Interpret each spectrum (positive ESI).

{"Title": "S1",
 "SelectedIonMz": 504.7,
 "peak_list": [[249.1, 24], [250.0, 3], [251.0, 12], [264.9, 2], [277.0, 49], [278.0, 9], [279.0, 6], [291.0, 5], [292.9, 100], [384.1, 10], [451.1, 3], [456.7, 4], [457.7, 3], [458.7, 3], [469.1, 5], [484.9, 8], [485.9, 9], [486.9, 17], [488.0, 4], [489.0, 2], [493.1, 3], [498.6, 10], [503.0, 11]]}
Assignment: Likely inorganic or metal-containing ion. (p = 0.65). Retention time: 2627 s.

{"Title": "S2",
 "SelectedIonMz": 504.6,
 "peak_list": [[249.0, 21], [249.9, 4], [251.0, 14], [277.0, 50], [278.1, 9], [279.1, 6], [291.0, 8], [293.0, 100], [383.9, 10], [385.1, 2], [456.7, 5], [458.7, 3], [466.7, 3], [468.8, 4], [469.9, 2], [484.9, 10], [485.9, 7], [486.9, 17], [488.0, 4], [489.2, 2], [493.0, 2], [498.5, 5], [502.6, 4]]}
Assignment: Likely inorganic or metal-containing ion. (p = 0.65). Retention time: 2622 s.

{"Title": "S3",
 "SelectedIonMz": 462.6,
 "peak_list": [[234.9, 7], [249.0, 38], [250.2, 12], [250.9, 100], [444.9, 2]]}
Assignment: Likely inorganic or metal-containing ion. (p = 0.65). Retention time: 2633 s.

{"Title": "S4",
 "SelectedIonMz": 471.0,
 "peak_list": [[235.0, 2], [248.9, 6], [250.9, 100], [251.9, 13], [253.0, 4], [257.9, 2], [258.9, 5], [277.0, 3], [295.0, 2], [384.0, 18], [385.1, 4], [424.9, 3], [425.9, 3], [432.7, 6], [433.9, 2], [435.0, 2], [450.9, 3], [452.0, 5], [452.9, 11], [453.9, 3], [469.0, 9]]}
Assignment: Likely inorganic or metal-containing ion. (p = 0.65). Retention time: 2641 s.

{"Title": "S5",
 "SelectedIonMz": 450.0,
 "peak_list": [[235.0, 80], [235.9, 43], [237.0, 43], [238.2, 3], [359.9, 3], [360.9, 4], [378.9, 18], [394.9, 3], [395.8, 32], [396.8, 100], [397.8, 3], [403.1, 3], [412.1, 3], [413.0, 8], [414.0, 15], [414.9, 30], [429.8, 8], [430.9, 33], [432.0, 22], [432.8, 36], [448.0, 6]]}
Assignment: Likely inorganic or metal-containing ion. (p = 0.65). Retention time: 2655 s.

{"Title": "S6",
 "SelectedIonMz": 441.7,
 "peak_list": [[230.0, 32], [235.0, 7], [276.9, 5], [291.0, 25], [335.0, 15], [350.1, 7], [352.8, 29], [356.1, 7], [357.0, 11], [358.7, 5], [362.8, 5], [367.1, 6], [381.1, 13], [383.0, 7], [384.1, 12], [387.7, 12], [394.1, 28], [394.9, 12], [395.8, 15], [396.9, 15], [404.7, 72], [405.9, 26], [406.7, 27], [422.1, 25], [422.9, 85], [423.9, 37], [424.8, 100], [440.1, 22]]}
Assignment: Likely inorganic or metal-containing ion. (p = 0.65). Retention time: 2671 s.

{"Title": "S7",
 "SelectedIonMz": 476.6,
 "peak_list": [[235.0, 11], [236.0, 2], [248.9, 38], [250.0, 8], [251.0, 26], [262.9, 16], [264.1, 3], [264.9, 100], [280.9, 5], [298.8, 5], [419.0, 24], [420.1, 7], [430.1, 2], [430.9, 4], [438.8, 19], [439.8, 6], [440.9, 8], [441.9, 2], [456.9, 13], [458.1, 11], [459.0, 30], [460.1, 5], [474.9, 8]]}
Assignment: Likely inorganic or metal-containing ion. (p = 0.65). Retention time: 2636 s.

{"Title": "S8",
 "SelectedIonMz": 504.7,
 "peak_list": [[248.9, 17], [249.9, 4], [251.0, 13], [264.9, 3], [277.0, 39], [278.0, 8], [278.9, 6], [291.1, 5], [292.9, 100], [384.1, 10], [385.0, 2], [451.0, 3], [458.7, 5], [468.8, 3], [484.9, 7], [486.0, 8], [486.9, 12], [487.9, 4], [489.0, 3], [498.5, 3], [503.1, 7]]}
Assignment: Likely inorganic or metal-containing ion. (p = 0.65). Retention time: 2616 s.

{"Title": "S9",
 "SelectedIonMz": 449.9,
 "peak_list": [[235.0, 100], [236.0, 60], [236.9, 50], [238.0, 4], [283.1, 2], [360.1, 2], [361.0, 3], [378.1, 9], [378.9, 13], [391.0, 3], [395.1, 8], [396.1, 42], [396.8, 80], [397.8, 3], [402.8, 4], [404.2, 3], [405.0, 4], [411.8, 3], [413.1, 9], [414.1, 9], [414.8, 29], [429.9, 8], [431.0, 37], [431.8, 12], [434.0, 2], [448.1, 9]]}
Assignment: Likely inorganic or metal-containing ion. (p = 0.65). Retention time: 2625 s.

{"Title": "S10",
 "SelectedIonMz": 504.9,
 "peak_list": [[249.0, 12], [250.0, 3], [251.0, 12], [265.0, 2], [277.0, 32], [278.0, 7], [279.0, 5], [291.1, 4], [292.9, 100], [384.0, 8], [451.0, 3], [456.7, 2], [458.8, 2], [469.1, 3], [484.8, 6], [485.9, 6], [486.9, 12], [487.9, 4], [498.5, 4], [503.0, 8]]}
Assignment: Likely inorganic or metal-containing ion. (p = 0.65). Retention time: 2618 s.

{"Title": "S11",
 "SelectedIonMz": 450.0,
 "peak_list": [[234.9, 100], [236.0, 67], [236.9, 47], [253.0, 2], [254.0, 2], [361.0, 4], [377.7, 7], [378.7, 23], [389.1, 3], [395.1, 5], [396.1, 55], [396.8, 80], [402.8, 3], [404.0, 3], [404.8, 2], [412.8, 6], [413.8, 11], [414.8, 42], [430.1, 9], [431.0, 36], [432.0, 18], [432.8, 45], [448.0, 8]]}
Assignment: Likely inorganic or metal-containing ion. (p = 0.65). Retention time: 2616 s.

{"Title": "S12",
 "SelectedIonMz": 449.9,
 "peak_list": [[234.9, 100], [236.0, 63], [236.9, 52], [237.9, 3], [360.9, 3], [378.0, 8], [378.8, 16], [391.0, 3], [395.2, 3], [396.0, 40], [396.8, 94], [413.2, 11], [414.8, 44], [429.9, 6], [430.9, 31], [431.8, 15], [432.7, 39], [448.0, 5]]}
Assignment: Likely inorganic or metal-containing ion. (p = 0.65). Retention time: 2663 s.

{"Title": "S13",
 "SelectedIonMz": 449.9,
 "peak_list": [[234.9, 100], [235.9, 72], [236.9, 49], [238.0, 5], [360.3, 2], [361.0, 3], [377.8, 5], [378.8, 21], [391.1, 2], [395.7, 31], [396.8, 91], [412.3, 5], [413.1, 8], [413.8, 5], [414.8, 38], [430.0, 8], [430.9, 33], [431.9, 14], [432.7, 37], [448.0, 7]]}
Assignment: Likely inorganic or metal-containing ion. (p = 0.65). Retention time: 2661 s.

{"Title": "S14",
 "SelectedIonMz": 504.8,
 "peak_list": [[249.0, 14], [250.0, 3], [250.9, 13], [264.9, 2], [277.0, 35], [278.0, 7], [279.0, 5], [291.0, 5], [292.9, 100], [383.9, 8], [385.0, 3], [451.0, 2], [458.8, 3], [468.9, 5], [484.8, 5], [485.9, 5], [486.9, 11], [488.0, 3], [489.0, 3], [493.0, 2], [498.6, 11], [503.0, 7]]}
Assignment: Likely inorganic or metal-containing ion. (p = 0.65). Retention time: 2629 s.

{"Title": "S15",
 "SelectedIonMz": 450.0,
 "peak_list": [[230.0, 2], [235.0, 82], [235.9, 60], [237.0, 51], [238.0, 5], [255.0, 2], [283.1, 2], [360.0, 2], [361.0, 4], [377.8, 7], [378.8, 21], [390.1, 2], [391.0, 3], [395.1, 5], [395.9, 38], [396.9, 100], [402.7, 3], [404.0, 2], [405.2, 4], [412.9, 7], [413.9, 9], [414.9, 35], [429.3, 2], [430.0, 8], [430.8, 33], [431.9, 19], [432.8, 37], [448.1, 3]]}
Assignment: Likely inorganic or metal-containing ion. (p = 0.65). Retention time: 2646 s.

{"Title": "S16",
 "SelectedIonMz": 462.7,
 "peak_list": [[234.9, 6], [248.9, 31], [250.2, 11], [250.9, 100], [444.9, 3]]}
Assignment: Likely inorganic or metal-containing ion. (p = 0.65). Retention time: 2642 s.

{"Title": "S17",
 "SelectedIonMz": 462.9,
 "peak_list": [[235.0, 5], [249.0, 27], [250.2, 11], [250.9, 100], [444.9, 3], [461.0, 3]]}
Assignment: Likely inorganic or metal-containing ion. (p = 0.65). Retention time: 2626 s.

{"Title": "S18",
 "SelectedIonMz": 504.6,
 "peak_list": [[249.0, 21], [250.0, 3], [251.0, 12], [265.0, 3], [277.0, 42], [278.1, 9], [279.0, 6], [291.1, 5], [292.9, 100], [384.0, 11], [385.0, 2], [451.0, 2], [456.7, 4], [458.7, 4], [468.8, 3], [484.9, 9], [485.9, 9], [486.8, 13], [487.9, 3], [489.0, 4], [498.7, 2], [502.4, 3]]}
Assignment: Likely inorganic or metal-containing ion. (p = 0.65). Retention time: 2652 s.

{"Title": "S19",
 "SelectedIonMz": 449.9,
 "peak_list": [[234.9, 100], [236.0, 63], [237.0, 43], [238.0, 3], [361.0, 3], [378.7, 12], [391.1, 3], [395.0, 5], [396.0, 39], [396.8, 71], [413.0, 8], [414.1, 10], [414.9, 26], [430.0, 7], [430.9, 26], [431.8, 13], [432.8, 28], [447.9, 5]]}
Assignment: Likely inorganic or metal-containing ion. (p = 0.65). Retention time: 2665 s.

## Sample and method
Organism: Natronocalculus amylovorans
MS platform: LTQ XL
Study design: Intact polar lipids of halo(alkali)philic archaea from hypersaline lakes were profiled, one run per strain. The design is a survey of lipid composition across species, with no experimental treatment.
Setting: hypersaline lake isolate
Material: archaeal biomass lipid extract
Dataset: Lipidome of archaea From Hypersaline Lakes2
Tags: amylolytic natronoarchaea, sulfur-respiring haloarchaea, hypersaline lakes, lipids, archaea
